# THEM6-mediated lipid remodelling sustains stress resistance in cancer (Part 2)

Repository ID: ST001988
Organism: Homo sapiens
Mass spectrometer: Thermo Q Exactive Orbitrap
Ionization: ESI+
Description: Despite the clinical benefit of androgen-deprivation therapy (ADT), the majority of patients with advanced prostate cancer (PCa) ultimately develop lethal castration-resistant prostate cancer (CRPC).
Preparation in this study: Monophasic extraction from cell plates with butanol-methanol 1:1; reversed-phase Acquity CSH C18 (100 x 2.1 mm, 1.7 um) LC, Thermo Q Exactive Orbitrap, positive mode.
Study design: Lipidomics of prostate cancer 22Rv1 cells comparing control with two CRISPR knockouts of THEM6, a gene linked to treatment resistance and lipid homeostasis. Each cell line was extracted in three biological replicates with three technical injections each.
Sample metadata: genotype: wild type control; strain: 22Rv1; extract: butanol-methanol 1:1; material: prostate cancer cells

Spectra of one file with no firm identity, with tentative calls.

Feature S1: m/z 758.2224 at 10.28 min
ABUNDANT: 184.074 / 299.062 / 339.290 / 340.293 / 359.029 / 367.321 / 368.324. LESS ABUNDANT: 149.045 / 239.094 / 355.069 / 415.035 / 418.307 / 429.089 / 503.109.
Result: Reads as siloxane background ion.

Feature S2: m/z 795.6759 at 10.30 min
ABUNDANT: 184.073 [C5H15NO4P+]. LOW ABUNDANCE: 264.268 [C18H34N+] / 795.670 [C47H92N2O5P+ (precursor)].
Result: Ion formula probably C47H92N2O5P+. This ion alone may not settle the call.

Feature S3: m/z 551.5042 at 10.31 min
ABUNDANT: 551.504 [C35H67O4+ (precursor)]. LESS ABUNDANT: 57.070 [C4H9+] / 71.086 [C5H11+] / 81.070 [C6H9+] / 83.086 [C6H11+] / 85.101 [C6H13+] / 95.086 [C7H11+] / 109.101 [C8H13+] / 123.117 [C9H15+] / 239.237 [C16H31O+]. LOW ABUNDANCE: 67.055 [C5H7+] / 69.070 [C5H9+] / 97.101 [C7H13+] / 137.133 [C10H17+].
Result: Ion formula probably C35H67O4+.

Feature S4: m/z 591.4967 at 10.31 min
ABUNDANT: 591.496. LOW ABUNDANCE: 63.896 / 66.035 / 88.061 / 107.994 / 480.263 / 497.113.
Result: The ion is C35H68NaO5+. This ion alone may not settle the call.

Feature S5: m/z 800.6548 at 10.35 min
ABUNDANT: 184.074 [C5H15NO4P+].
Result: Likely the lipid PC O-38:2 (C46H90NO7P, [M+H]+).

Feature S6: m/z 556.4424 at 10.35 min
ABUNDANT: 89.060 [C4H9O2+] / 133.086 [C6H13O3+] / 177.112 [C8H17O4+] / 371.228 [C16H35O9+]. LESS ABUNDANT: 76.079 / 502.453. LOW ABUNDANCE: 107.974.
Result: Likely Octaethylene glycol monododecyl ether, CCCCCCCCCCCCOCCOCCOCCOCCOCCOCCOCCOCCO or a close isomer (C28H58O9, [M+NH4]+).
Structure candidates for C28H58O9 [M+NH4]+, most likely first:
- Octaethylene glycol monododecyl ether, CCCCCCCCCCCCOCCOCCOCCOCCOCCOCCOCCOCCO, p=0.75
- other, p=0.25

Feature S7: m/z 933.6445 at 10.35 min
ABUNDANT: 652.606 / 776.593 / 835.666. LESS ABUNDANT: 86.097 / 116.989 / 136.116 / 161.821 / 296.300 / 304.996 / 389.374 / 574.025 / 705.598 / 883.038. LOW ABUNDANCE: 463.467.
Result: Mass differences fit H3PO4 to 835.666. Small ions: 86.097 C5H12N+.

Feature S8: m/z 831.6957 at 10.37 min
ABUNDANT: 184.074 [C5H15NO4P+]. LOW ABUNDANCE: 257.192 / 288.840 / 304.989.
Result: C47H96N2O7P+; most likely C47H95N2O7P as [M+H]+. No structure assigned.

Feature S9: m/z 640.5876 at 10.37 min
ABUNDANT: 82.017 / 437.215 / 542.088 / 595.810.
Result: Ion formula probably C39H78NO5+. Some main peaks are unassigned, so the spectrum may be mixed.

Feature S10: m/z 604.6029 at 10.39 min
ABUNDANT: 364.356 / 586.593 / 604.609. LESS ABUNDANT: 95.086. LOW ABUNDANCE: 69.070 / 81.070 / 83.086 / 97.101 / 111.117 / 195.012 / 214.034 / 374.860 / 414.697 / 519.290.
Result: Mass differences fit H2O to 586.593. Small ions: 111.117 C8H15+, 97.101 C7H13+, 95.086 C7H11+, 83.086 C6H11+, 81.070 C6H9+, 69.070 C5H9+.

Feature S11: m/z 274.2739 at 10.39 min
ABUNDANT: 274.274 [C16H36NO2+ (precursor)]. LOW ABUNDANCE: 56.950 / 88.076 [C4H10NO+] / 94.108 / 256.263 [C16H34NO+ (loss of H2O)].
Result: The ion is C16H36NO2+.
Structure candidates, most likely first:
- Palmitic acid, CCCCCCCCCCCCCCCC(=O)O as [M+NH4]+, p=0.30
- Lauryldiethanolamine, CCCCCCCCCCCCN(CCO)CCO as [M+H]+, p=0.18
- other, p=0.52

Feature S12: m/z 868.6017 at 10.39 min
ABUNDANT: 207.999 [C3H8NNaO6P+]. LESS ABUNDANT: 120.966 / 661.606. LOW ABUNDANCE: 76.015 / 167.086 [C13H11+] / 178.061 [C4H14NNaO3P+] / 250.073 / 443.916 / 465.391 [C27H54NaO4+] / 545.094 / 552.407 / 671.421 / 674.126 / 781.720.
Result: A weak lead: PS 40:1, C46H88NO10P, [M+Na]+. This ion alone may not settle the call.

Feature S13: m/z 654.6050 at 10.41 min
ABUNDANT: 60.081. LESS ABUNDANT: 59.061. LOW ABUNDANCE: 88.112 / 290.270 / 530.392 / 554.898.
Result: Formula candidates: C40H80NO5+ 0.57. Small ions: 88.112 C5H14N+, 60.081 C3H10N+.

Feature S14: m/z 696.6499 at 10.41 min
ABUNDANT: 102.128. LESS ABUNDANT: 311.293. LOW ABUNDANCE: 85.101 [C6H13+] / 113.062 / 655.762.
Result: Ion formula probably C43H86NO5+.

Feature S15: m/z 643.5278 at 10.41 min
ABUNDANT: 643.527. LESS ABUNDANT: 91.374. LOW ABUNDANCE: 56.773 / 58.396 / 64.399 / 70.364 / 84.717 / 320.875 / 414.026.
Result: The ion is C39H72NaO5+. This ion alone may not settle the call.

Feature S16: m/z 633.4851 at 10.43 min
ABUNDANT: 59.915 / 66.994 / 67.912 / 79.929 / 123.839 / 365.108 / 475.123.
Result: The ion is C37H70KO5+. This ion alone may not settle the call. Some main peaks are unassigned, so the spectrum may be mixed.

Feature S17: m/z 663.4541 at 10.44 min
ABUNDANT: 495.267 [C30H40O4P+] / 551.330 [C34H48O4P+] / 607.393 [C38H56O4P+ (loss of C4H8)]. LESS ABUNDANT: 439.204 [C26H32O4P+]. LOW ABUNDANCE: 663.451 [C42H64O4P+ (precursor)].
Result: [M+H]+ of C42H63O4P, probably Tris(2,4-di-tert-butylphenyl)phosphate, CC(C)(C)c1ccc(OP(=O)(Oc2ccc(C(C)(C)C)cc2C(C)(C)C)Oc2ccc(C(C)(C)C)cc2C(C)(C)C)c(C(C)(C)C)c1. Class: Organic phosphoric acids and derivatives.
Structure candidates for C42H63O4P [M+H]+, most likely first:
- Tris(2,4-di-tert-butylphenyl)phosphate, CC(C)(C)c1ccc(OP(=O)(Oc2ccc(C(C)(C)C)cc2C(C)(C)C)Oc2ccc(C(C)(C)C)cc2C(C)(C)C)c(C(C)(C)C)c1, p=0.80
- tris(3,5-ditert-butylphenyl) phosphate, CC(C)(C)c1cc(OP(=O)(Oc2cc(C(C)(C)C)cc(C(C)(C)C)c2)Oc2cc(C(C)(C)C)cc(C(C)(C)C)c2)cc(C(C)(C)C)c1, p=0.04
- other, p=0.16

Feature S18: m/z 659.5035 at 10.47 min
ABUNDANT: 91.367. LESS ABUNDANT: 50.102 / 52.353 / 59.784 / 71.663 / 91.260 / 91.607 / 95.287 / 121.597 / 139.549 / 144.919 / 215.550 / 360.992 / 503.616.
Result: Ion formula probably C39H72KO5+. This ion alone may not settle the call. Some main peaks are unassigned, so the spectrum may be mixed.

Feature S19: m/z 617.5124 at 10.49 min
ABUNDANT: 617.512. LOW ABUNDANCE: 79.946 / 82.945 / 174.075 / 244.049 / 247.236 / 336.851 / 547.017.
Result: The ion is C37H70NaO5+. This ion alone may not settle the call.

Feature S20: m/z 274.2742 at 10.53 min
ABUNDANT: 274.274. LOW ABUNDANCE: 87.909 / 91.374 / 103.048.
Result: The ion is C16H36NO2+. A better scan would help confirm this.

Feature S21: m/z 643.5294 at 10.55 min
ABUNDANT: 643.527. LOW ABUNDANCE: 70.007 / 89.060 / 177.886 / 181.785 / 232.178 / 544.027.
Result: The ion is C39H72NaO5+. This ion alone may not settle the call.

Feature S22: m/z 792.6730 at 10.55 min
ABUNDANT: 264.269 [C18H34N+]. LESS ABUNDANT: 612.606 / 792.665 [C48H90NO7+ (precursor)]. LOW ABUNDANCE: 252.268 / 282.279 [C18H36NO+] / 614.621 / 630.614.
Result: Likely the lipid HexCer 42:2;O2 (C48H91NO8, [M+H-H2O]+).

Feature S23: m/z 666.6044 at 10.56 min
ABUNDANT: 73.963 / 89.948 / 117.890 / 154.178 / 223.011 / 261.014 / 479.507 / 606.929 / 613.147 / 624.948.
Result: Ion formula probably C41H80NO5+. A better scan would help confirm this. Some main peaks are unassigned, so the spectrum may be mixed.

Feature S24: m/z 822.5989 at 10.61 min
ABUNDANT: 120.966 / 164.008 [C2H8NNaO4P+] / 681.578 [C43H78NaO4+] / 779.548. LESS ABUNDANT: 101.140 / 119.904 / 164.121 / 229.843 / 659.597.
Result: A weak lead: PE 40:2, C45H86NO8P, [M+Na]+. This ion alone may not settle the call.

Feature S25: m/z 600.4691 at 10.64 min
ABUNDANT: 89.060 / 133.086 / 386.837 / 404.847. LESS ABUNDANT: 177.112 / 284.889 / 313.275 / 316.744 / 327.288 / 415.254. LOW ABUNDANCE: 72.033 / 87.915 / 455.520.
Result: Likely Polidocanol, CCCCCCCCCCCCOCCOCCOCCOCCOCCOCCOCCOCCOCCO or a close isomer (C30H62O10, [M+NH4]+). Some main peaks are unassigned, so the spectrum may be mixed.

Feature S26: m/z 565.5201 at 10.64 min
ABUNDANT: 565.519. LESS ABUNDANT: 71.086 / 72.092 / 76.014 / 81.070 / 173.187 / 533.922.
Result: Ion formula probably C36H69O4+.

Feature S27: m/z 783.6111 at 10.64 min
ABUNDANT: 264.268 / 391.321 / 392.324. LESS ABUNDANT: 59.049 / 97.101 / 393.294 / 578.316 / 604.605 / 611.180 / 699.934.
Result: The ion is C45H85NO7P+. What was isolated is the M+1 isotope of that ion.

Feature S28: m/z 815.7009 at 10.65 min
ABUNDANT: 184.073 [C5H15NO4P+].
Result: C47H96N2O6P+; most likely C47H95N2O6P as [M+H]+. No structure assigned.

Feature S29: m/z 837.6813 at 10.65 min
ABUNDANT: 654.613 / 778.608 [C44H86NNaO6P+ (loss of C3H9N)]. LESS ABUNDANT: 74.055 / 86.096 [C5H12N+] / 441.390 / 627.803 / 677.335 / 728.582.
Result: A weak lead: SM 42:1;O2, C47H95N2O6P, [M+Na]+.
